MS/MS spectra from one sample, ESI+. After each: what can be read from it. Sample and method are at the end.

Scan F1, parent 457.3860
173.105 ... 73
173.120 ... 73
201.147 ... 846 (C11H21O3+)
202.155 ... 167
239.235 ... 104 (C16H31O+)
297.278 ... 1000 (C19H37O2+ loss of C8H16O3)
298.282 ... 274
315.303 ... 79
439.381 ... 143 (C27H51O4+ loss of H2O)
455.344 ... 76
ID: Best ion formula, uncertain: C27H53O5+. Retention 8.5 min.

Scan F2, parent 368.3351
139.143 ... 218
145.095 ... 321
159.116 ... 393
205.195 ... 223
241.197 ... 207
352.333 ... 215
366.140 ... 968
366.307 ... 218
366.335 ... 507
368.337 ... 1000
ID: No annotation. Retention 8.0 min.

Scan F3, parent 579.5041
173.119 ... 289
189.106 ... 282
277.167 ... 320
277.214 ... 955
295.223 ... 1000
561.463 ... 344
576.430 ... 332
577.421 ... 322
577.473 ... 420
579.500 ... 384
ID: Unassigned. Retention 8.8 min.

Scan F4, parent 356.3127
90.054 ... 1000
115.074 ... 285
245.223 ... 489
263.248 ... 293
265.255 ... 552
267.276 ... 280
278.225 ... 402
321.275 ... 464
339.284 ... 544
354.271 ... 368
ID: Best ion formula, uncertain: C21H42NO3+. A better scan would help confirm this. Retention 7.6 min.

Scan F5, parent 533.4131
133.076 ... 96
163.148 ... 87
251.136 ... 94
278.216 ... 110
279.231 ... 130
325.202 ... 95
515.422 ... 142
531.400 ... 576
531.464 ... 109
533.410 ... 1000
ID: Unassigned. Retention 8.9 min.

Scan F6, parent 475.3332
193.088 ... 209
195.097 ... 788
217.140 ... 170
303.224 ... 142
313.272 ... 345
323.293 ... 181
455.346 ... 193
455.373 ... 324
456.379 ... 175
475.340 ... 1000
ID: No annotation. Retention 7.8 min.

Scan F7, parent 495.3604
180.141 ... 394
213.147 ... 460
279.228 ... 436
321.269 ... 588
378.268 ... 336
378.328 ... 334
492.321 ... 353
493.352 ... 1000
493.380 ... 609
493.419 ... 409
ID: No annotation. Retention 7.7 min.

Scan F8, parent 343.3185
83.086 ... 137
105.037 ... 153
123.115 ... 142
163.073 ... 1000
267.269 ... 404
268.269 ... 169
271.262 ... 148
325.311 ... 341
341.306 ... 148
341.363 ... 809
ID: Best ion formula, uncertain: C21H43O3+. Some main peaks are unassigned, so the spectrum may be mixed. Retention 8.4 min.

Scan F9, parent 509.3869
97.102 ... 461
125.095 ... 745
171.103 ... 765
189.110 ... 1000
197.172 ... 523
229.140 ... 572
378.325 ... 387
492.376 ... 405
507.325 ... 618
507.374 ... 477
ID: Best ion formula, uncertain: C30H53O6+. A better scan would help confirm this. Retention 7.9 min.

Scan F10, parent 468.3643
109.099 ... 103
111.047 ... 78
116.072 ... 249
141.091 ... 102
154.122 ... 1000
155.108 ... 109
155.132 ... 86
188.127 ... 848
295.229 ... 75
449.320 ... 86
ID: By mass alone: 116.072 C5H10NO2+. Candidate ion formulas, none certain: C27H50NO5+ (score 0.34, explains 73%). Retention 7.5 min.

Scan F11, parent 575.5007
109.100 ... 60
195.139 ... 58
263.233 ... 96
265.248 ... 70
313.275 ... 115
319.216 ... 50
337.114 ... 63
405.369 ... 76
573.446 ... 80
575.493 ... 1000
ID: Unassigned. Retention 9.4 min.

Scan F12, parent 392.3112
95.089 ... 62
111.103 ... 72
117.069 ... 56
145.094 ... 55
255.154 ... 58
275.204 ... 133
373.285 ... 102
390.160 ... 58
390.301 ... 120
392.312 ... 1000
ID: Best ion formula, uncertain: C22H43NNaO3+. This ion alone may not settle the call. Retention 7.6 min.

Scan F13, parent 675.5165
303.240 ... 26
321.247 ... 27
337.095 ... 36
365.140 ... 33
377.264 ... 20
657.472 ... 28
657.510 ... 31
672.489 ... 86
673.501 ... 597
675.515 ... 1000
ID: Candidate ion formulas, none certain: C36H71N2O9+ (score 0.11, explains 81%). Retention 8.5 min.

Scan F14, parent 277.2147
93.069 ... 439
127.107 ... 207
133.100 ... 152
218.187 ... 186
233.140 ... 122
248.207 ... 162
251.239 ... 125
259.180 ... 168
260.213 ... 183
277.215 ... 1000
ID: Best ion formula, uncertain: C18H29O2+. This ion alone may not settle the call. Retention 8.5 min.

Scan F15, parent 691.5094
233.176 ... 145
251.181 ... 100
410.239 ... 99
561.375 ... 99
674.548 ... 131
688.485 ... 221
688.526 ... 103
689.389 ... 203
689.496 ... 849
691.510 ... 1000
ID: Candidate ion formulas, none certain: C41H71O8+ (score 0.11, explains 75%). Retention 8.5 min.

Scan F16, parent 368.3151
104.070 ... 1000 (C4H10NO2+)
129.101 ... 109
309.278 ... 81 (C20H37O2+ loss of C2H5NO)
324.319 ... 46
350.300 ... 58
352.322 ... 116
366.138 ... 141
366.289 ... 45
366.335 ... 177
368.314 ... 636 (precursor)
ID: C22H42NO3+; most likely C22H41NO3 as [M+H]+. No structure assigned. Class: Carboxylic acids and derivatives. Retention 7.3 min.
Chance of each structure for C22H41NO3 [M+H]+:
- 3-[methyl-[(Z)-octadec-9-enoyl]amino]propanoic acid, CCCCCCCCC=CCCCCCCCC(=O)N(C)CCC(=O)O (0.13)
- not listed (0.87)

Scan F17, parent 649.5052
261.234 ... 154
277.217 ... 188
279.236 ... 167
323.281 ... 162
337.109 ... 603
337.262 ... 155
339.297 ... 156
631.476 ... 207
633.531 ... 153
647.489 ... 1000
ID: No confident match or formula. Retention 8.7 min.

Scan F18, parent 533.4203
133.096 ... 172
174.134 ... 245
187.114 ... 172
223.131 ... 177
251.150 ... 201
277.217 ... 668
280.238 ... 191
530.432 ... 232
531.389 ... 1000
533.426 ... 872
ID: Unassigned. Retention 8.9 min.

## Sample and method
Sample origin: Homo sapiens
Instrument: maXis
Material: skin swab
Method: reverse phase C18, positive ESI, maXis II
Clinical group: deceased
Extract: 80% methanol
Treatment: decomposition of donor body outdoors
Data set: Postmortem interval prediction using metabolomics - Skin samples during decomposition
